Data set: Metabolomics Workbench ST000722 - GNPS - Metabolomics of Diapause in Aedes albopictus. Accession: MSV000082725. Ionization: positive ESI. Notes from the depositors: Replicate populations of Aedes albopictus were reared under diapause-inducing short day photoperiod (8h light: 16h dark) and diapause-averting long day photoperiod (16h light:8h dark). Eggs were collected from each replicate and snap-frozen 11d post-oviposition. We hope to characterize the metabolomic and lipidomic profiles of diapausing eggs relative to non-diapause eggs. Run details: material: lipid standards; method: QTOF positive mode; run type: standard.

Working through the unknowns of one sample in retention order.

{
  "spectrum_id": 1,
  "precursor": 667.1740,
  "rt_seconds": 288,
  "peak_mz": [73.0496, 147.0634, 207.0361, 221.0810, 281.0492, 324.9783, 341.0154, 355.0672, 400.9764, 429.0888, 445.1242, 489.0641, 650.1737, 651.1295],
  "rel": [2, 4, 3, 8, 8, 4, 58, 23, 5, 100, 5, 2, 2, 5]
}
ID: Likely siloxane background ion. (p = 0.95)

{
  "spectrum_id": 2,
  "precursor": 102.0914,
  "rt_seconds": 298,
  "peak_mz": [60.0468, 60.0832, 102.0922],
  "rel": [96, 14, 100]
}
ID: Ion formula probably C5H12NO+.

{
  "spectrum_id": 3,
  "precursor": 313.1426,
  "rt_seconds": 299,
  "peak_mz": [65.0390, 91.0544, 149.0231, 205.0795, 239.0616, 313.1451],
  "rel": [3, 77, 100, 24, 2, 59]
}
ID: [M+H]+ of C19H20O4; probably Benzyl butyl phthalate, CCCCOC(=O)c1ccccc1C(=O)OCc1ccccc1 or a near isomer. (p = 0.84).
Assigned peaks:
- m/z 91.0544 C7H7+
- m/z 149.0231 C8H5O3+
- m/z 313.1451 C19H21O4+ (precursor)
Chance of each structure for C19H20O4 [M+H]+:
- Benzyl butyl phthalate, CCCCOC(=O)c1ccccc1C(=O)OCc1ccccc1 0.84
- not listed 0.16

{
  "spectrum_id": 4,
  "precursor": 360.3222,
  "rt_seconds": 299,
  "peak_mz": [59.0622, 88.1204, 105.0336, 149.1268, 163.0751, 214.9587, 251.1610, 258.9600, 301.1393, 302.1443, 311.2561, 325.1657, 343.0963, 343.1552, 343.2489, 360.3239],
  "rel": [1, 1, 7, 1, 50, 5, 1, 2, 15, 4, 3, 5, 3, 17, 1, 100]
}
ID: Ion formula probably C22H43NNaO+. This ion alone may not settle the call.

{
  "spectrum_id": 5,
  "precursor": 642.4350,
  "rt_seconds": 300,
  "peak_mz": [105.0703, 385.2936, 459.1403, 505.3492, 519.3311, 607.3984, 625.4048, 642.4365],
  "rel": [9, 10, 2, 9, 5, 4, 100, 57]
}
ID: Ion formula probably C38H60NO7+.

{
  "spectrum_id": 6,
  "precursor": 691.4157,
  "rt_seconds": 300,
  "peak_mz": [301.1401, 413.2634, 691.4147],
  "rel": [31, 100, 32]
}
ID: Ion formula probably C40H60NaO8+. (p = 0.88).
Assigned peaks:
- m/z 301.1401 C16H22NaO4+
- m/z 413.2634 C24H38NaO4+
- m/z 691.4147 C40H60NaO8+ (precursor)

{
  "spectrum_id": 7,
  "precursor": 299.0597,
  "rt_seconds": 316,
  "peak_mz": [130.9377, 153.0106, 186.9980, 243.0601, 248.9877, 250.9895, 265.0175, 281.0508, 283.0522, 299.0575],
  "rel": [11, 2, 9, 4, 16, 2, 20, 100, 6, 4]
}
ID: Likely siloxane background ion. (p = 0.95)

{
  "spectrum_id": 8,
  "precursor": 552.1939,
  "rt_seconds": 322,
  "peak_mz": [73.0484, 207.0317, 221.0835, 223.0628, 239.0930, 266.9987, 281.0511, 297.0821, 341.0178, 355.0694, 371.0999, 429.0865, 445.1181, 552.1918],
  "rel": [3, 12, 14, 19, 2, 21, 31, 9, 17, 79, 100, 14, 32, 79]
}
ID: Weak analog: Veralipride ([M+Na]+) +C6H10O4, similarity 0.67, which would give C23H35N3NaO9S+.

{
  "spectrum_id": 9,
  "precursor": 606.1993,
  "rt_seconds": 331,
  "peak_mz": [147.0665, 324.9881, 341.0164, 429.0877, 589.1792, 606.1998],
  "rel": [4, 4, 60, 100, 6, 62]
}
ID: Likely siloxane background ion. (p = 0.95)

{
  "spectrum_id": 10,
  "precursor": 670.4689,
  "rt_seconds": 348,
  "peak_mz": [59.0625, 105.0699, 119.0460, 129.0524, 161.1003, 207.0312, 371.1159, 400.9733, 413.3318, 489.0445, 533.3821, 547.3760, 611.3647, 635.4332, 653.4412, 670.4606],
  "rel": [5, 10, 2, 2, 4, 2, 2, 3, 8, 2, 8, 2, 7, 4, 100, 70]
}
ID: Losses from the precursor: NH3 to 653.4412. Small ions: 105.0699 C8H9+.

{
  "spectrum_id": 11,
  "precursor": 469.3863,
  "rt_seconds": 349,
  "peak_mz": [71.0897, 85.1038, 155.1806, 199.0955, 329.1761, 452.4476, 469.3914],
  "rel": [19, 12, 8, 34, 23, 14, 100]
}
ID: Ion formula C28H53O5+; adduct and structure open. This ion alone may not settle the call.

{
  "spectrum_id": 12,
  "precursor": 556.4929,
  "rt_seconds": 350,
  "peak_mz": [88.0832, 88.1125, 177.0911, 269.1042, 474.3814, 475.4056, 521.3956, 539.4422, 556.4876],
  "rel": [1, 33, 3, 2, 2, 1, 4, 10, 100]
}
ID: Ranked ion formulas (unconfirmed): C33H66NO5+ (score 0.44, explains 51%). Small ions: 88.1125 C5H14N+.

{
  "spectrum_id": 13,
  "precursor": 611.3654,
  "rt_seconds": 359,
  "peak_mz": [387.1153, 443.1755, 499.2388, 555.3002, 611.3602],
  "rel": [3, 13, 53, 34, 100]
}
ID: Ion formula probably C40H52O3P+. (p = 0.66).
Assigned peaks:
- m/z 387.1153 C24H20O3P+
- m/z 443.1755 C28H28O3P+
- m/z 499.2388 C32H36O3P+
- m/z 555.3002 C36H44O3P+ loss of C4H8
- m/z 611.3602 C40H52O3P+ (precursor)
Chance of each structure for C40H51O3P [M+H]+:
- CC(C)(C)c1ccc(OP(Oc2ccc(-c3ccccc3)cc2)Oc2ccc(C(C)(C)C)cc2C(C)(C)C)c(C(C)(C)C)c1 (in silico) 0.10
- not listed 0.90

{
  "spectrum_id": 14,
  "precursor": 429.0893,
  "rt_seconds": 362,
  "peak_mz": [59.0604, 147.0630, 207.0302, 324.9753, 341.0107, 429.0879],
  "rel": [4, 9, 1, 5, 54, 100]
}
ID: Likely siloxane background ion. This scan alone may not settle the call. (p = 0.90)

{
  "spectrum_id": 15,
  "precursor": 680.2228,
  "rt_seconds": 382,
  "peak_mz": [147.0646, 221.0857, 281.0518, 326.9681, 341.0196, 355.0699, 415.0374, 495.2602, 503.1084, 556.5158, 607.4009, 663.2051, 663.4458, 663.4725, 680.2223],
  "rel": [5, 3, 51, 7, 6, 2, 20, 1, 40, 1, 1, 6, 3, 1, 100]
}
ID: Likely siloxane background ion. (p = 0.95)

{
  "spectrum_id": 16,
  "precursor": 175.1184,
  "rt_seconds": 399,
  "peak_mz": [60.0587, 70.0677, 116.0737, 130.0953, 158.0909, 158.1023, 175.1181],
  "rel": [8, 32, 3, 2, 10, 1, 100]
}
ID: Ion formula C6H15N4O2+; adduct and structure open. This scan alone may not settle the call.

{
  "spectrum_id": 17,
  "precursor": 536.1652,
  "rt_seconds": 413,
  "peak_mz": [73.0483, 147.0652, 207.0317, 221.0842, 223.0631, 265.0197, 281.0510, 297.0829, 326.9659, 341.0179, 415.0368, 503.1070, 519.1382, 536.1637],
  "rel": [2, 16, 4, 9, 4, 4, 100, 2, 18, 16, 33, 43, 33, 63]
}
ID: Likely siloxane background ion. (p = 0.95)

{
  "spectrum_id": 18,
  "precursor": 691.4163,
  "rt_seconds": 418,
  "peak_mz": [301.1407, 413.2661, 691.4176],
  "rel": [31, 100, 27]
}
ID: Ion formula probably C40H60NaO8+. (p = 0.81).
Assigned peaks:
- m/z 301.1407 C16H22NaO4+
- m/z 691.4176 C40H60NaO8+ (precursor)

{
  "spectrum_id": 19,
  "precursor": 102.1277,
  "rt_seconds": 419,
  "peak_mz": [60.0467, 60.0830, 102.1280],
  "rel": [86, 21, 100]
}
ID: Ion formula probably C6H16N+.

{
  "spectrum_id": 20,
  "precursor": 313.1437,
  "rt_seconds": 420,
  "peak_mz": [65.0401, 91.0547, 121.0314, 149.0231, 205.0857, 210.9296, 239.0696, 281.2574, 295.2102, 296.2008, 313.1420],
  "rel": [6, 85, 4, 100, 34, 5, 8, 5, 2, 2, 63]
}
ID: [M+H]+ of C19H20O4; probably Benzyl butyl phthalate, CCCCOC(=O)c1ccccc1C(=O)OCc1ccccc1 or a near isomer. Class: Benzene and substituted derivatives. (p = 0.81).
Assigned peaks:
- m/z 91.0547 C7H7+
- m/z 149.0231 C8H5O3+
- m/z 205.0857 C12H13O3+
- m/z 239.0696 C15H11O3+ loss of C4H10O
- m/z 313.1420 C19H21O4+ (precursor)
Chance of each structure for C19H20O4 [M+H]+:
- Benzyl butyl phthalate, CCCCOC(=O)c1ccccc1C(=O)OCc1ccccc1 0.45
- not listed 0.55

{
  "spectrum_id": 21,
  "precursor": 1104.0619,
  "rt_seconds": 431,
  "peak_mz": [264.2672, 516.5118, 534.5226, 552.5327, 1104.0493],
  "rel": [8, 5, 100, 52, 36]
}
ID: Ion formula probably C70H139N2O6+. Some main peaks are unassigned, so the spectrum may be mixed.

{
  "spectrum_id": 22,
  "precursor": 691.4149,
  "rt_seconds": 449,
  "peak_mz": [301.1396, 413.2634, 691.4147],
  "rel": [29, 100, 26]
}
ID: Ion formula probably C40H60NaO8+. (p = 0.68).
Assigned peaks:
- m/z 301.1396 C16H22NaO4+
- m/z 413.2634 C24H38NaO4+
- m/z 691.4147 C40H60NaO8+ (precursor)
